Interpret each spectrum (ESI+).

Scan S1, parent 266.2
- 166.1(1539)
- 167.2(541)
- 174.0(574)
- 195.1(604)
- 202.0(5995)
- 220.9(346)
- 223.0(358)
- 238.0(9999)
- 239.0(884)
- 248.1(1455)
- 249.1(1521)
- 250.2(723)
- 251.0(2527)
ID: Best ion formula, uncertain: C13H32NO4+. The call may need more than this one scan. tR 1198 s. CE 35.

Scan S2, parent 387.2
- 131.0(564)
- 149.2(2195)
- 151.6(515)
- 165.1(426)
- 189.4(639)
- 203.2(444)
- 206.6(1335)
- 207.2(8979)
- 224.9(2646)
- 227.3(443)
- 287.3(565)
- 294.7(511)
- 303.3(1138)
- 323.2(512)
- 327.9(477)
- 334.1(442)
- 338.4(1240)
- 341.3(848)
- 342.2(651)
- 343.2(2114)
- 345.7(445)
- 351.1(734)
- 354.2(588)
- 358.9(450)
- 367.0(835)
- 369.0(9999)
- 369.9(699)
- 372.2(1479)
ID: Best ion formula, uncertain: C19H31O8+. The call may need more than this one scan. tR 1174 s. CE 35.

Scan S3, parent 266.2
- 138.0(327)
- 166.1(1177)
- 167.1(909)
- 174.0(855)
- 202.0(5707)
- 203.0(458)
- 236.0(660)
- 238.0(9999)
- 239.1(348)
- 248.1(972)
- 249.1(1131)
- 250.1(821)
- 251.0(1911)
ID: Best ion formula, uncertain: C13H32NO4+. The call may need more than this one scan. tR 1175 s. CE 35.

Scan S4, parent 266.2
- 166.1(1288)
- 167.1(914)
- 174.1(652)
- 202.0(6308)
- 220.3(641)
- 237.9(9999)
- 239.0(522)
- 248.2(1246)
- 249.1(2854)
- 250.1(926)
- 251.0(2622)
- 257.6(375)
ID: Best ion formula, uncertain: C13H32NO4+. The call may need more than this one scan. tR 1185 s. CE 35.

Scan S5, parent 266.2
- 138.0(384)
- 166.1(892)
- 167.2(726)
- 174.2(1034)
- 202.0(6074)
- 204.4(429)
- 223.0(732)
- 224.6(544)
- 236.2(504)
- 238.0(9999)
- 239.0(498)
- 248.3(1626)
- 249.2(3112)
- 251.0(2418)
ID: Best ion formula, uncertain: C13H32NO4+. The call may need more than this one scan. tR 1177 s. CE 35.

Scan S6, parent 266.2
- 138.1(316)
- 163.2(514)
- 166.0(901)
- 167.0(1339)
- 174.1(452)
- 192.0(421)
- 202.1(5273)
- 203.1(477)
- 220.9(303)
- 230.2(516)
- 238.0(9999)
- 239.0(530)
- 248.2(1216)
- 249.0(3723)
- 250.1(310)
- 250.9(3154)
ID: Best ion formula, uncertain: C13H32NO4+. The call may need more than this one scan. tR 1188 s. CE 35.

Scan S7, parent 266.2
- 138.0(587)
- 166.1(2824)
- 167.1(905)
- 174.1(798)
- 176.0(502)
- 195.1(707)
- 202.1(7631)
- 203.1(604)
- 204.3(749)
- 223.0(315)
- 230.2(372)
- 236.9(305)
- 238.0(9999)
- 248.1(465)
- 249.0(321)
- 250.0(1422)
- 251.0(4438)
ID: Best ion formula, uncertain: C13H32NO4+. The call may need more than this one scan. tR 1179 s. CE 35.

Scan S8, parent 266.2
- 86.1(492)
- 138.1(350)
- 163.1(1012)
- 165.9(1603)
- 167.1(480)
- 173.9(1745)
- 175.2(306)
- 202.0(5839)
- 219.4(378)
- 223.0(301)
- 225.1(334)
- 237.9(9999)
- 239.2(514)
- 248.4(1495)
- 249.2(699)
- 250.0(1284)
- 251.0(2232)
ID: Best ion formula, uncertain: C13H32NO4+. The call may need more than this one scan. tR 1190 s. CE 35.

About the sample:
Source given for the study: Brassica oleracea var. capitata
MS platform: LTQ-FT (Thermo Fisher Scientific)
Sample metadata: cultivar: Satsukiou; organism: Brassica oleracea var. capitata; tissue: leaf
Study: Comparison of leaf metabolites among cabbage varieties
